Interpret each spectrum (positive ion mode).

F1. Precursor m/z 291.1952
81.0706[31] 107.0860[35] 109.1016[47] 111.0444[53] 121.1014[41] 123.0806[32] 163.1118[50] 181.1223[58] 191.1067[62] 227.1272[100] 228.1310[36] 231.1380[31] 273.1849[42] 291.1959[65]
Best ion formula, uncertain: C18H27O3+. Eluted at 615 s.
Peak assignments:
- 81.0706 = C6H9+
- 107.0860 = C8H11+
- 109.1016 = C8H13+
- 111.0444 = C6H7O2+
- 163.1118 = C11H15O+
- 181.1223 = C11H17O2+
- 191.1067 = C12H15O2+
- 231.1380 = C15H19O2+ loss of C3H8O
- 273.1849 = C18H25O2+ loss of H2O
- 291.1959 = C18H27O3+ precursor

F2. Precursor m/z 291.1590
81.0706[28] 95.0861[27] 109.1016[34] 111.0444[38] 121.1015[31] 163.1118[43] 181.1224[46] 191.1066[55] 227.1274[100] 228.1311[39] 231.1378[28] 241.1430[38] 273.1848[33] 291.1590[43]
The ion is C17H23O4+. Eluted at 616 s.
Peak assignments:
- 81.0706 = C6H9+
- 95.0861 = C7H11+
- 109.1016 = C8H13+
- 111.0444 = C6H7O2+
- 163.1118 = C11H15O+
- 181.1224 = C11H17O2+
- 191.1066 = C12H15O2+
- 231.1378 = C15H19O2+ loss of C2H4O2
- 291.1590 = C17H23O4+ precursor

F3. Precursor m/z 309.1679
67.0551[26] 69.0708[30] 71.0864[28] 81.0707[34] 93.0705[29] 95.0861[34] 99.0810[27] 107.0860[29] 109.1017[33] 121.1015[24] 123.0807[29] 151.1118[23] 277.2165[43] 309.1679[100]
C15H26NaO5+; most likely C15H26O5 as [M+Na]+. No structure assigned. Another ion of the same compound would help confirm this. Eluted at 622 s.
Peak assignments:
- 67.0551 = C5H7+
- 69.0708 = C5H9+
- 71.0864 = C5H11+
- 81.0707 = C6H9+
- 93.0705 = C7H9+
- 95.0861 = C7H11+
- 99.0810 = C6H11O+
- 107.0860 = C8H11+
- 109.1017 = C8H13+
- 151.1118 = C10H15O+
- 309.1679 = C15H26NaO5+ precursor

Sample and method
Source given for the study: environmental samples
Preparation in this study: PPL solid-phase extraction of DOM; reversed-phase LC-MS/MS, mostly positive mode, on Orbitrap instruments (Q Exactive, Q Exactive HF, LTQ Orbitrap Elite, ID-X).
Method: laboratory 12
Extract: PPL solid-phase extraction
Material: algae extract 15% in marine DOM
Study: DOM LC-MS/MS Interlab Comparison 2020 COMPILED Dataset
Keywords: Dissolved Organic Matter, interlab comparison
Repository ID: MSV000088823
